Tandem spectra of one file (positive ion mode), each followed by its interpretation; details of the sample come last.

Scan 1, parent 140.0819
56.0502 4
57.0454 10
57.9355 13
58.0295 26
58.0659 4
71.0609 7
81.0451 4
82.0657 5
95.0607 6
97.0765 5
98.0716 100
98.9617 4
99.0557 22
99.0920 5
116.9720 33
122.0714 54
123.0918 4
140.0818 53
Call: Likely formula C6H9N3O ([M+H]+, ion C6H10N3O+). Confidence 0.85. Retention 12.0 min.
Peak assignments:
- 140.0818: C6H10N3O+ precursor
- 122.0714: C6H8N3+ loss of H2O
- 99.0557: C4H7N2O+ loss of C2H3N
- 98.0716: C4H8N3+ loss of C2H2O
- 97.0765: C5H9N2+ loss of HNCO
- 95.0607: C5H7N2+ loss of CH3NO
- 82.0657: C5H8N+ loss of CH2N2O
- 81.0451: C4H5N2+ loss of C2H5NO
- 71.0609: C3H7N2+ loss of C3H3NO
- 58.0659: C3H8N+ loss of C3H2N2O
- 58.0295: C2H4NO+ loss of C4H6N2
- 57.0454: C2H5N2+ loss of C4H5NO
- 56.0502: C3H6N+ loss of C3H4N2O

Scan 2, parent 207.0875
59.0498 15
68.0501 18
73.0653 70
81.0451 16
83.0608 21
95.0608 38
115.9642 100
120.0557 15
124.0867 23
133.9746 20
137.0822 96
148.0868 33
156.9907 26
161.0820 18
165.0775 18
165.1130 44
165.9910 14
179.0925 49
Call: Best ion formula, uncertain: C9H11N4O2+. The call may need more than this one scan. Confidence 0.67. Retention 11.1 min.
Peak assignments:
- 179.0925: C8H11N4O+ loss of CO
- 165.0775: C7H9N4O+ loss of C2H2O
- 161.0820: C8H9N4+ loss of CH2O2
- 148.0868: C8H10N3+ loss of CHNO2
- 137.0822: C6H9N4+ loss of C3H2O2
- 124.0867: C6H10N3+ loss of C3HNO2
- 120.0557: C6H6N3+ loss of C3H5NO2
- 95.0608: C5H7N2+
- 83.0608: C4H7N2+
- 81.0451: C4H5N2+
- 68.0501: C4H6N+
- 59.0498: C3H7O+

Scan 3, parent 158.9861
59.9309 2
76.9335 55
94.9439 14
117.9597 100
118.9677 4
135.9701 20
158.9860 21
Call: Likely inorganic or metal-containing ion. Confidence 0.80. Retention 12.1 min.

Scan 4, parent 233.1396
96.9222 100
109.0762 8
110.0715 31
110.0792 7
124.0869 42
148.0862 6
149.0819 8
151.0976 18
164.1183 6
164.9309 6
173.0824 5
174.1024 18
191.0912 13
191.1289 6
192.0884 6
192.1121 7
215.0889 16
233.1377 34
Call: Fragments with one fitting formula: 174.1024 C10H12N3+, 173.0824 C9H9N4+, 164.1183 C9H14N3+, 124.0869 C6H10N3+, 110.0715 C5H8N3+, 109.0762 C6H9N2+. Possible markers: 110.0715 (histidine immonium). Retention 12.1 min.

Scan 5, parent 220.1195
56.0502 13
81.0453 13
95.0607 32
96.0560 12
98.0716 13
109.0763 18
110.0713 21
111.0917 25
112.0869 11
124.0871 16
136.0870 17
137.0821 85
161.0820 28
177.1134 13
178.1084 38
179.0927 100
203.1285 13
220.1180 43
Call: Best ion formula, uncertain: C10H14N5O+. Confidence 0.64. Retention 11.3 min.
Peak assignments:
- 220.1180: C10H14N5O+ precursor
- 179.0927: C8H11N4O+ loss of C2H3N
- 178.1084: C8H12N5+ loss of C2H2O
- 161.0820: C8H9N4+ loss of C2H5NO
- 137.0821: C6H9N4+ loss of C4H5NO
- 136.0870: C7H10N3+ loss of C3H4N2O
- 124.0871: C6H10N3+ loss of C4H4N2O
- 112.0869: C5H10N3+
- 111.0917: C6H11N2+
- 110.0713: C5H8N3+
- 109.0763: C6H9N2+
- 98.0716: C4H8N3+
- 96.0560: C4H6N3+
- 95.0607: C5H7N2+
- 81.0453: C4H5N2+
- 56.0502: C3H6N+

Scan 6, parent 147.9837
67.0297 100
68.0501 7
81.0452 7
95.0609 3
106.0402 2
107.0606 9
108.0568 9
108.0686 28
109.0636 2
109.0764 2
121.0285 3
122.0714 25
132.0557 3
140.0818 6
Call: No annotation. Retention 11.0 min.

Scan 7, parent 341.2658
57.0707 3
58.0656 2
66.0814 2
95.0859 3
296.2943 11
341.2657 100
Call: Fragments with one fitting formula: 95.0859 C7H11+, 58.0656 C3H8N+, 57.0707 C4H9+. Retention 11.9 min.

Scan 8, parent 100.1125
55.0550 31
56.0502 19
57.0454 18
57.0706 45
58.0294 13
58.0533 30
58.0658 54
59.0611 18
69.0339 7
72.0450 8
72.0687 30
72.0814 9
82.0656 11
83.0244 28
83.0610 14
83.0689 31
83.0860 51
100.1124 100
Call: Likely formula C6H13N ([M+H]+, ion C6H14N+). Retention 11.4 min.

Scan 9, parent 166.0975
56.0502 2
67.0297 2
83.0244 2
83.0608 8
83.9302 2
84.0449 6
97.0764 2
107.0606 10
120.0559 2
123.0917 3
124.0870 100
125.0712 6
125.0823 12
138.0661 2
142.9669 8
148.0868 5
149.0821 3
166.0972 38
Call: Likely formula C8H11N3O ([M+H]+, ion C8H12N3O+). Confidence 0.87. Retention 11.6 min.
Peak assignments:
- 166.0972: C8H12N3O+ precursor
- 148.0868: C8H10N3+ loss of H2O
- 125.0712: C6H9N2O+ loss of C2H3N
- 124.0870: C6H10N3+ loss of C2H2O
- 107.0606: C6H7N2+ loss of C2H5NO
- 84.0449: C4H6NO+ loss of C4H6N2
- 83.0608: C4H7N2+ loss of C4H5NO
Ranked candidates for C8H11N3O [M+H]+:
- N-(2,5-dimethylpyrimidin-4-yl)acetamide, CC(=O)Nc1nc(C)ncc1C (in silico) 9%
- CC(=O)Nc1cnc(C)nc1C (in silico) 4%
- CC(=O)Nc1nc(C)cnc1C (in silico) 4%
- none of these 83%

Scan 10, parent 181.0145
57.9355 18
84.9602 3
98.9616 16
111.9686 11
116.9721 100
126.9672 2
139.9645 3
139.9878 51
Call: Likely inorganic or metal-containing ion. Confidence 0.80. Retention 12.1 min.

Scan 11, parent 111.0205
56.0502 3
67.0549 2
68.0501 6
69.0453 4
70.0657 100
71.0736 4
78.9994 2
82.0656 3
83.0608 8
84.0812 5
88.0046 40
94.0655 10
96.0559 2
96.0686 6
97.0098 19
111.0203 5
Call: Unknown. Retention 11.6 min.

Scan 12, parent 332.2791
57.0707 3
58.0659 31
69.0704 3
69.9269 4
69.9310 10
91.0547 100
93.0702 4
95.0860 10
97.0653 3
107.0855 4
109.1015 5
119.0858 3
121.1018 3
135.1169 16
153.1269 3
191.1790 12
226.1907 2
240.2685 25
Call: Best ion formula, uncertain: C18H38NO4+. The call may need more than this one scan. Confidence 0.60. Retention 11.4 min.
Peak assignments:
- 240.2685: C16H34N+ loss of C2H4O4
- 135.1169: C10H15+
- 109.1015: C8H13+
- 95.0860: C7H11+
- 93.0702: C7H9+
- 91.0547: C7H7+

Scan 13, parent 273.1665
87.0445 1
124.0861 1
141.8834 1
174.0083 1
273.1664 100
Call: Best ion formula, uncertain: C12H26NaO5+. This ion alone may not settle the call. Confidence 0.55. Retention 11.6 min.
Peak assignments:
- 273.1664: C12H26NaO5+ precursor
- 87.0445: C4H7O2+

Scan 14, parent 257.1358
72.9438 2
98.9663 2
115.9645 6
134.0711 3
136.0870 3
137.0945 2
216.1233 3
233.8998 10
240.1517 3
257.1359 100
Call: Fragments with one fitting formula: 136.0870 C7H10N3+, 134.0711 C7H8N3+. Retention 11.1 min.

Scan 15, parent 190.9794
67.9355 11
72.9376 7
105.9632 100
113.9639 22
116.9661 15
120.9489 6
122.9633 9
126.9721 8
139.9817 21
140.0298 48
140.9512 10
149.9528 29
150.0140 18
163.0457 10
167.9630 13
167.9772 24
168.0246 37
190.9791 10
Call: Likely inorganic or metal-containing ion. Confidence 0.80. Retention 12.2 min.

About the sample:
Mass spectrometer: Q Exactive
Preparation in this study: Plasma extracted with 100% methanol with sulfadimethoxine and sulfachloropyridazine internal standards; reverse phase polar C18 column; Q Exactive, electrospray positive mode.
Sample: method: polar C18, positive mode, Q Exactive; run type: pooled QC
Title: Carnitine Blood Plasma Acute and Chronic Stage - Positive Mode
